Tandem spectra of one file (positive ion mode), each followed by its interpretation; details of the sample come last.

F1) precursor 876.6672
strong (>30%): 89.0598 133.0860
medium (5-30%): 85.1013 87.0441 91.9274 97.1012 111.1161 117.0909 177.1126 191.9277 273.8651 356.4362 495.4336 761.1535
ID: Tentatively CCCCCCCCCCCCCCCCOCCOCCOCCOCCOCCOCCOCCOCCOCCOCCOCCOCCOCCOCCO or a related isomer (C44H90O15, [M+NH4]+). (p = 0.52). tR 355 s.
Chance of each structure for C44H90O15 [M+NH4]+: CCCCCCCCCCCCCCCCOCCOCCOCCOCCOCCOCCOCCOCCOCCOCCOCCOCCOCCOCCO (0.43); not listed (0.57)
Peak formulas, by exact mass: 85.1013 = C6H13+; 87.0441 = C4H7O2+; 89.0598 = C4H9O2+; 97.1012 = C7H13+; 111.1161 = C8H15+; 117.0909 = C6H13O2+; 133.0860 = C6H13O3+; 177.1126 = C8H17O4+

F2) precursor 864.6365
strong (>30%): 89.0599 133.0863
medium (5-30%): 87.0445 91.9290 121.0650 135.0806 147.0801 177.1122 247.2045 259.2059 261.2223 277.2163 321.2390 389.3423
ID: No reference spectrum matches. Formula: undetermined. Low-mass fragments fit 135.0806 C9H11O+, 133.0863 C6H13O3+, 121.0650 C8H9O+, 89.0599 C4H9O2+, 87.0445 C4H7O2+. tR 362 s.

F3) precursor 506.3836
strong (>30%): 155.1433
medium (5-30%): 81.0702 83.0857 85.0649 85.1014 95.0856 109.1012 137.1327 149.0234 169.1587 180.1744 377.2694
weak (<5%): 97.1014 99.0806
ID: C30H52NO5+; most likely C30H48O5 as [M+NH4]+. No structure assigned. (p = 0.85). tR 355 s.
Peak formulas, by exact mass: 81.0702 = C6H9+; 83.0857 = C6H11+; 85.0649 = C5H9O+; 85.1014 = C6H13+; 95.0856 = C7H11+; 97.1014 = C7H13+; 99.0806 = C6H11O+; 109.1012 = C8H13+; 137.1327 = C10H17+; 149.0234 = C8H5O3+; 155.1433 = C10H19O+; 169.1587 = C11H21O+; 180.1744 = C12H22N+; 377.2694 = C23H37O4+

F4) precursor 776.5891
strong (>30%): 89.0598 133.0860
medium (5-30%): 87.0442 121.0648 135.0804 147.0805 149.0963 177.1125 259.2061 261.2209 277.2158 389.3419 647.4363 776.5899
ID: C42H82NO11+; most likely C42H78O11 as [M+NH4]+. No structure assigned. (p = 0.75). tR 358 s.
Peak formulas, by exact mass: 87.0442 = C4H7O2+; 121.0648 = C8H9O+; 135.0804 = C9H11O+; 147.0805 = C10H11O+; 149.0963 = C10H13O+; 259.2061 = C18H27O+; 261.2209 = C18H29O+; 277.2158 = C18H29O2+; 389.3419 = C26H45O2+; 647.4363 = C34H63O11+; 776.5899 = C42H82NO11+ precursor

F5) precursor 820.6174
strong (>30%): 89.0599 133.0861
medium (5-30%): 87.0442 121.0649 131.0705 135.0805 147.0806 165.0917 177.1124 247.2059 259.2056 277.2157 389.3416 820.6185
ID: C44H86NO12+; most likely C44H82O12 as [M+NH4]+. No structure assigned. (p = 0.77). tR 361 s.
Chance of each structure for C44H82O12 [M+NH4]+: CC(C)(C)CC(C)(C)c1ccc(OCCOCCOCCOCCOCCOCCOCCOCCOCCOCCOCCO)c(C(C)(C)CC(C)(C)C)c1 (in silico) (0.10); not listed (0.90)
Peak formulas, by exact mass: 87.0442 = C4H7O2+; 121.0649 = C8H9O+; 131.0705 = C6H11O3+; 135.0805 = C9H11O+; 147.0806 = C10H11O+; 165.0917 = C10H13O2+; 247.2059 = C17H27O+; 259.2056 = C18H27O+; 277.2157 = C18H29O2+; 389.3416 = C26H45O2+; 820.6185 = C44H86NO12+ precursor

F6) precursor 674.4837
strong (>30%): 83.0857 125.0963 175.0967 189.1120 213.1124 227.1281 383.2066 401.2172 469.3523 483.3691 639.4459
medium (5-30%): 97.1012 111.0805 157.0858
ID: Ion formula probably C36H68NO10+. tR 352 s.
Peak formulas, by exact mass: 83.0857 = C6H11+; 97.1012 = C7H13+; 111.0805 = C7H11O+; 125.0963 = C8H13O+; 157.0858 = C8H13O3+; 175.0967 = C8H15O4+; 189.1120 = C9H17O4+; 213.1124 = C11H17O4+; 227.1281 = C12H19O4+; 401.2172 = C20H33O8+; 469.3523 = C27H49O6+; 483.3691 = C28H51O6+; 639.4459 = C36H63O9+ loss of H2O + NH3

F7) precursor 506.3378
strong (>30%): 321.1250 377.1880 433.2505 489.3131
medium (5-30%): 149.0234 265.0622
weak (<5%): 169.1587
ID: [M+NH4]+ of C29H45O4P; best candidate, uncertain: bis(2,4-ditert-butylphenyl) methyl phosphate, COP(=O)(Oc1ccc(C(C)(C)C)cc1C(C)(C)C)Oc1ccc(C(C)(C)C)cc1C(C)(C)C. (p = 0.64). tR 363 s.
Chance of each structure for C29H45O4P [M+NH4]+: bis(2,4-ditert-butylphenyl) methyl phosphate, COP(=O)(Oc1ccc(C(C)(C)C)cc1C(C)(C)C)Oc1ccc(C(C)(C)C)cc1C(C)(C)C (0.64); not listed (0.36)
Peak formulas, by exact mass: 169.1587 = C11H21O+; 265.0622 = C13H14O4P+; 321.1250 = C17H22O4P+; 377.1880 = C21H30O4P+; 433.2505 = C25H38O4P+ loss of C4H11N; 489.3131 = C29H46O4P+ loss of NH3

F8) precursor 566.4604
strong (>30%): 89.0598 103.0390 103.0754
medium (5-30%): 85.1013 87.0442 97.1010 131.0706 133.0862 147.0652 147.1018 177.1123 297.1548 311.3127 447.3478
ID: C30H64NO8+; most likely C30H60O8 as [M+NH4]+. No structure assigned. (p = 0.86). tR 369 s.
Chance of each structure for C30H60O8 [M+NH4]+: CCCCCCCCCCCCCCCCCCOCCOCCOCCOCCOCCOCC(=O)O (0.44); CC(C)CCCCCCCCCCCCCCCOCCOCCOCCOCCOCCOCC(=O)O (0.09); not listed (0.47)
Peak formulas, by exact mass: 85.1013 = C6H13+; 87.0442 = C4H7O2+; 97.1010 = C7H13+; 103.0390 = C4H7O3+; 103.0754 = C5H11O2+; 131.0706 = C6H11O3+; 147.0652 = C6H11O4+; 147.1018 = C7H15O3+; 297.1548 = C12H25O8+

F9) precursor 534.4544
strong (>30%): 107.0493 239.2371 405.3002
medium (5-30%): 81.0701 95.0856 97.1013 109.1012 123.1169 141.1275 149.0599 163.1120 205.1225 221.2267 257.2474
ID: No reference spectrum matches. Formula candidates: C33H60NO4+ (score 0.41, explains 100%). Low-mass fragments fit 163.1120 C11H15O+, 141.1275 C9H17O+, 123.1169 C9H15+, 109.1012 C8H13+, 107.0493 C7H7O+, 97.1013 C7H13+, 95.0856 C7H11+, 81.0701 C6H9+. tR 367 s.

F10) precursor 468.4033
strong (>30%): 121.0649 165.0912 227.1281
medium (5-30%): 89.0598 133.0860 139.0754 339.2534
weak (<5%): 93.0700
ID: Ion formula probably C28H54NO4+. (p = 0.81). tR 362 s.
Peak formulas, by exact mass: 93.0700 = C7H9+; 121.0649 = C8H9O+; 139.0754 = C8H11O2+; 165.0912 = C10H13O2+; 227.1281 = C12H19O4+; 339.2534 = C20H35O4+

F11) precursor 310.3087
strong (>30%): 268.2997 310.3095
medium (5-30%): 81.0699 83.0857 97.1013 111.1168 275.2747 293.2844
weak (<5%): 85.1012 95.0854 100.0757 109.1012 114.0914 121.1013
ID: A weak lead: FA 20:1 amide, C20H39NO, [M+H]+. (p = 0.59). tR 355 s.
Peak formulas, by exact mass: 81.0699 = C6H9+; 83.0857 = C6H11+; 85.1012 = C6H13+; 95.0854 = C7H11+; 97.1013 = C7H13+; 100.0757 = C5H10NO+; 109.1012 = C8H13+; 111.1168 = C8H15+; 114.0914 = C6H12NO+; 121.1013 = C9H13+; 268.2997 = C18H38N+ loss of C2H2O; 275.2747 = C20H35+ loss of H2O + NH3; 293.2844 = C20H37O+ loss of NH3; 310.3095 = C20H40NO+ precursor

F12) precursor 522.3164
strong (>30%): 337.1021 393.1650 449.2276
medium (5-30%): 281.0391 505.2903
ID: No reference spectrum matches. Formula candidates: C39H40N+ (score 0.60, explains 88%); C27H44N3O7+ (score 0.32, explains 91%). Assuming C39H40N+: peaks explained: 505.2903 C39H37+, 449.2276 C35H29+, 393.1650 C31H21+. Mass differences fit NH3 to 505.2903. tR 371 s.

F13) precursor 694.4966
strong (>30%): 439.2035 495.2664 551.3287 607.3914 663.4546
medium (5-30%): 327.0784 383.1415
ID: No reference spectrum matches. Formula candidates: C43H69NO4P+ (score 0.13, explains 97%). Mass differences fit CH5N to 663.4546. tR 353 s.

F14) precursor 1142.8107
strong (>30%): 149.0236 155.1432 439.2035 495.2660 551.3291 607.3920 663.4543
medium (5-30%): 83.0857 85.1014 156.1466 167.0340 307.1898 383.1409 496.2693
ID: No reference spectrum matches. Formula: undetermined. Low-mass fragments fit 155.1432 C10H19O+, 85.1014 C6H13+, 83.0857 C6H11+. tR 350 s.

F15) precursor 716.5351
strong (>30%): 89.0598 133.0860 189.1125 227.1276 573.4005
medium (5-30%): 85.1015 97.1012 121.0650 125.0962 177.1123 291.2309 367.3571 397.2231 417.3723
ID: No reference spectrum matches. Formula: undetermined. Low-mass fragments fit 133.0860 C6H13O3+, 125.0962 C8H13O+, 121.0650 C8H9O+, 97.1012 C7H13+, 89.0598 C4H9O2+, 85.1015 C6H13+. tR 369 s.

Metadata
Species: Amycolatopsis
Acquired on: Q-Exactive
Preparation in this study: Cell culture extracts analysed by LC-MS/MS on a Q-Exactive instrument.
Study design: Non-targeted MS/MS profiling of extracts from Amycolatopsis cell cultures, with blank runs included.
Material: cell culture extract
Method: Q-Exactive LC-MS/MS
Data set: Amycolatopsis Extracts
Keywords: Amycolatopsis, LC-MS/MS, extracts
